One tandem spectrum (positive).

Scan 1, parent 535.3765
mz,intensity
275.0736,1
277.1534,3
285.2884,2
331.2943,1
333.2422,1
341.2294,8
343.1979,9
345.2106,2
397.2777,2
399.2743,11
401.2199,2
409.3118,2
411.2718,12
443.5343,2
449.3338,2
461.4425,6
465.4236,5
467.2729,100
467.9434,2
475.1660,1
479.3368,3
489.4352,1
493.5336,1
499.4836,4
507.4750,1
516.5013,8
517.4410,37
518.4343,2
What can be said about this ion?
Best ion formula, uncertain: C35H51O4+. This scan alone may not settle the call. Some main peaks are unassigned, so the spectrum may be mixed. Retention time: 800 s.

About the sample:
Source given for the study: soil microbial community
Instrument: LTQ Orbitrap Velos Pro
Study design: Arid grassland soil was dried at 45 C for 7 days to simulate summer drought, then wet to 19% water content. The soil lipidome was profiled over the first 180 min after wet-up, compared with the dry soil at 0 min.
Run details: time: 90 min after wet-up; treatment: rewetting with water to 19% gravimetric water; material: arid grassland soil; method: LC-MS/MS positive mode, reversed-phase lipidomics
Title: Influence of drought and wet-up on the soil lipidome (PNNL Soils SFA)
Keywords: soil lipidomics, drought, wet-up
